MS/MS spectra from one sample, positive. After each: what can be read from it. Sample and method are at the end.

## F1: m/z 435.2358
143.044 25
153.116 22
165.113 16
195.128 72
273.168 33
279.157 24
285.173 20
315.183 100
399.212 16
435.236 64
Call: Mass differences fit 2 H2O to 399.212. Low-mass fragments fit 143.044 C5H7N2O3+. Formula: undetermined. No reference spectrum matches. tR 67 s.

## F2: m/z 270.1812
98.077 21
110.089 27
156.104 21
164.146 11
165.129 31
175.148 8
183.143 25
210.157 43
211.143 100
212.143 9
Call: Low-mass fragments fit 165.129 C11H17O+. Formula: undetermined. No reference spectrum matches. tR 109 s.

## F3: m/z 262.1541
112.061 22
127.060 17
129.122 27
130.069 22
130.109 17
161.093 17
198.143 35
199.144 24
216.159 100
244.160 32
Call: Formula: undetermined. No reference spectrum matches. tR 130 s.

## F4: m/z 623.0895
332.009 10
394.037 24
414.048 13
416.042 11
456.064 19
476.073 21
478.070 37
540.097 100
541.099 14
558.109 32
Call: Tentative formulas, best first: C18H29N2O18P2+ (score 0.13, explains 100%). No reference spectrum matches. tR 131 s.

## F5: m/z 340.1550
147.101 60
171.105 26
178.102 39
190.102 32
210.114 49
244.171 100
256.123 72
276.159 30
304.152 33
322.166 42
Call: Mass differences fit C6H10O5 to 178.102. Formula: undetermined. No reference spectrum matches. tR 164 s.

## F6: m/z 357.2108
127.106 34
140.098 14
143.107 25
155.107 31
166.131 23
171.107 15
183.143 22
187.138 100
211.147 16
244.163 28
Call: Formula: undetermined. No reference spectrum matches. tR 172 s.

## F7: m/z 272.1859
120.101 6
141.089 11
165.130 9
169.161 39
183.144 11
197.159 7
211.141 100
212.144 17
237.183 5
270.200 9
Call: Low-mass fragments fit 169.161 C11H21O+, 120.101 C5H14NO2+. Formula: undetermined. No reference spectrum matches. tR 180 s.

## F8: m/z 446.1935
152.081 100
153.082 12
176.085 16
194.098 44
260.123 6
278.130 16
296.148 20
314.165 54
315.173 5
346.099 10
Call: Tentative formulas, best first: C20H33NO8P+ (score 0.13, explains 94%); C22H28N3O7+ (score 0.12, explains 89%). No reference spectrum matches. tR 194 s.

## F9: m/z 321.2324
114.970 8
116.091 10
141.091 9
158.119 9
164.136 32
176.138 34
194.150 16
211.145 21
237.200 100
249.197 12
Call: Low-mass fragments fit 158.119 C8H16NO2+. Formula: undetermined. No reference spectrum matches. tR 232 s.

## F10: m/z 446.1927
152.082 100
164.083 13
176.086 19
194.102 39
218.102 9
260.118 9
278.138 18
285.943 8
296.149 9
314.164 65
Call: Tentative formulas, best first: C20H33NO8P+ (score 0.09, explains 86%). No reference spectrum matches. tR 304 s.

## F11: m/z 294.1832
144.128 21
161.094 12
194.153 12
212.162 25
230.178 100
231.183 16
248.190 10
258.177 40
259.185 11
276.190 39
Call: Formula: undetermined. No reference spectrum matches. tR 317 s.

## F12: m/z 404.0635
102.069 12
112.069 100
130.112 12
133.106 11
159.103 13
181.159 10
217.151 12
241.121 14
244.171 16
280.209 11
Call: Formula: undetermined. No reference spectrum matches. tR 322 s.

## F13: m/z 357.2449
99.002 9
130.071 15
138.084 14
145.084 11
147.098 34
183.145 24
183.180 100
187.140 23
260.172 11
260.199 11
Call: Formula: undetermined. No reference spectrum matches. tR 368 s.

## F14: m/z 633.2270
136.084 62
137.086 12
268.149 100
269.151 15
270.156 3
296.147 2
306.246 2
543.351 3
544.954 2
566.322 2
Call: Formula: undetermined. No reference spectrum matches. tR 369 s.

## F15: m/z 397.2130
155.107 8 C9H15O2+
195.144 12
197.125 26
198.129 8
225.125 100 C11H17N2O3+
226.128 7
243.138 28 C16H19O2+
244.142 9
299.104 9 C16H15N2O4+
317.134 8
Call: Ion formula probably C23H29N2O4+. tR 391 s.

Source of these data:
Source given for the study: Colostethus panamansis
Acquired on: maXis
Study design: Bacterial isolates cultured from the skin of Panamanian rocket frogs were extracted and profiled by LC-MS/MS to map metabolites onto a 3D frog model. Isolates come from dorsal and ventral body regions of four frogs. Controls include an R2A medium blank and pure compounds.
Setting: dorsal skin
Medium: R2A broth
Extract: ethyl acetate
Dataset: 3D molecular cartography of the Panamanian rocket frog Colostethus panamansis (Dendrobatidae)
